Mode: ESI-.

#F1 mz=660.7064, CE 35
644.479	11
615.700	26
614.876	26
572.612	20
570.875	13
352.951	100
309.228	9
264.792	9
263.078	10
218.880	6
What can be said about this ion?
Reads as inorganic or metal-containing ion. tR 7.3 min.

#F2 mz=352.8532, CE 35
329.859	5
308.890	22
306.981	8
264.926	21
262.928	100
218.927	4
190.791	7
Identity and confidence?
Reads as inorganic or metal-containing ion. tR 7.5 min.

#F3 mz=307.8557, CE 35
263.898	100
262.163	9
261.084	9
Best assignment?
Reads as inorganic or metal-containing ion. tR 7.6 min.

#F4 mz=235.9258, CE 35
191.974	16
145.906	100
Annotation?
Reads as inorganic or metal-containing ion. tR 7.6 min.

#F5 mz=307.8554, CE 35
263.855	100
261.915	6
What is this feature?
Reads as inorganic or metal-containing ion. tR 7.6 min.

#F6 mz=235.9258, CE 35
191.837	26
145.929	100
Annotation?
Reads as inorganic or metal-containing ion. tR 7.7 min.

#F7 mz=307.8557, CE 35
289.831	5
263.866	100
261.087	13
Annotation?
Tentative composition C7H4Br2NO3-. tR 8.0 min.
Peak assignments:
263.866 C6H4Br2NO- loss of CO2
Candidates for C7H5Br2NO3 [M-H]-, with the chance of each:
2-amino-4,6-dibromo-3-hydroxybenzoic acid, Nc1c(O)c(Br)cc(Br)c1C(=O)O (22%)
4-amino-3,5-dibromo-2-hydroxybenzoic acid, Nc1c(Br)cc(C(=O)O)c(O)c1Br (3%)
not listed (75%)

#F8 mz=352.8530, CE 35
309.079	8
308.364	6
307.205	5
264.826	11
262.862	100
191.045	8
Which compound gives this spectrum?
Reads as inorganic or metal-containing ion. A better scan would help confirm this. tR 8.0 min.

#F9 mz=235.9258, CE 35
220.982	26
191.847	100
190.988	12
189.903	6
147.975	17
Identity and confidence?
Reads as inorganic or metal-containing ion. tR 8.0 min.

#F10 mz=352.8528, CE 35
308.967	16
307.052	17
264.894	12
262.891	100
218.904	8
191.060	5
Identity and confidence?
Reads as inorganic or metal-containing ion. A better scan would help confirm this. tR 8.1 min.

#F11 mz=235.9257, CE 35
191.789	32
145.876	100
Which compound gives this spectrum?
Reads as inorganic or metal-containing ion. tR 8.1 min.

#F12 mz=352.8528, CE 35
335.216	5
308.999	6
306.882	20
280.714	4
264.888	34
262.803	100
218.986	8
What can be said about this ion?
Reads as inorganic or metal-containing ion. tR 8.4 min.

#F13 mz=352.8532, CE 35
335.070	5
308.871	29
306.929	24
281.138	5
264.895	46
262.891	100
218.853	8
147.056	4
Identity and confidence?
Reads as inorganic or metal-containing ion. tR 8.4 min.

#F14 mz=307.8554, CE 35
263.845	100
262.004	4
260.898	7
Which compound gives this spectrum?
Reads as inorganic or metal-containing ion. tR 8.5 min.

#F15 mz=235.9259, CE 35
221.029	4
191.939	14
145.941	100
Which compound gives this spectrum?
Reads as inorganic or metal-containing ion. tR 8.5 min.

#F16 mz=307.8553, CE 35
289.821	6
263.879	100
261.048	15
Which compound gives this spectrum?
Reads as inorganic or metal-containing ion. tR 8.5 min.

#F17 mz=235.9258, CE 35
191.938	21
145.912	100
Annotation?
Reads as inorganic or metal-containing ion. tR 8.6 min.

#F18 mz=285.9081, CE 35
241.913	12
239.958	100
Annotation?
Reads as inorganic or metal-containing ion. tR 8.6 min.

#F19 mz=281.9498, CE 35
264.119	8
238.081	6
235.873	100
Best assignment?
Tentative composition C9H7Cl3NO3-. A better scan would help confirm this. Much of the strong signal is not assigned to this ion. tR 8.8 min.

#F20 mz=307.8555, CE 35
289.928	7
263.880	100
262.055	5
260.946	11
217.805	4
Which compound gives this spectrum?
Reads as inorganic or metal-containing ion. tR 8.9 min.

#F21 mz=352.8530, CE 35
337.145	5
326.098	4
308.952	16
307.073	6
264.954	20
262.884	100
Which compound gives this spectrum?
Reads as inorganic or metal-containing ion. tR 9.0 min.

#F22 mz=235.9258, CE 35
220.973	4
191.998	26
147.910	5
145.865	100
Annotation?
Reads as inorganic or metal-containing ion. tR 9.0 min.

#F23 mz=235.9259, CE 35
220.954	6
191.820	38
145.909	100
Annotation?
Reads as inorganic or metal-containing ion. tR 9.0 min.

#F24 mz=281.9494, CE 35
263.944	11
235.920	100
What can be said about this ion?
Reads as inorganic or metal-containing ion. tR 9.1 min.

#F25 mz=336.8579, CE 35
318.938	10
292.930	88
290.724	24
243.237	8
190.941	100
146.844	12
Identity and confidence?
Reads as inorganic or metal-containing ion. tR 9.1 min.

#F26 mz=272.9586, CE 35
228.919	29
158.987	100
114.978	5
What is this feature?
Reads as inorganic or metal-containing ion. A better scan would help confirm this. tR 9.2 min.

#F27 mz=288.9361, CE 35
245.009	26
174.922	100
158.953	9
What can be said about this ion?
Reads as inorganic or metal-containing ion. A better scan would help confirm this. tR 9.2 min.

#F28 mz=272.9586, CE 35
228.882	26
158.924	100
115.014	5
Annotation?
Reads as inorganic or metal-containing ion. tR 9.3 min.

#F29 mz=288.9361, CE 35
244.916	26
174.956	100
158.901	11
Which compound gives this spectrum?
Reads as inorganic or metal-containing ion. tR 9.3 min.

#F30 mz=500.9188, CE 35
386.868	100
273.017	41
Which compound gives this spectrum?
Reads as inorganic or metal-containing ion. A better scan would help confirm this. tR 9.3 min.

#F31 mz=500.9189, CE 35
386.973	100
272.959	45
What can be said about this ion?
Reads as inorganic or metal-containing ion. A better scan would help confirm this. tR 9.3 min.

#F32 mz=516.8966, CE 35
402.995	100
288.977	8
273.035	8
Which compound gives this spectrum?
Reads as inorganic or metal-containing ion. A better scan would help confirm this. tR 9.3 min.

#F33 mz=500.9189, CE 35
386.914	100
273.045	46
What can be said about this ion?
Reads as inorganic or metal-containing ion. A better scan would help confirm this. tR 9.4 min.

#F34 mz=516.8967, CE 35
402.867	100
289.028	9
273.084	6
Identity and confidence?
Reads as inorganic or metal-containing ion. A better scan would help confirm this. tR 9.4 min.

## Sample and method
Listed for the study as a whole: Petroselinum crispum, blank sample
MS platform: LTQ-FT (Thermo Fisher Scientific)
This injection: organism: Petroselinum crispum; tissue: shoot; cultivar: Paramount; treatment: cultivation shelf grown, 15N labeled
Title: LC-MS analysis of parsley
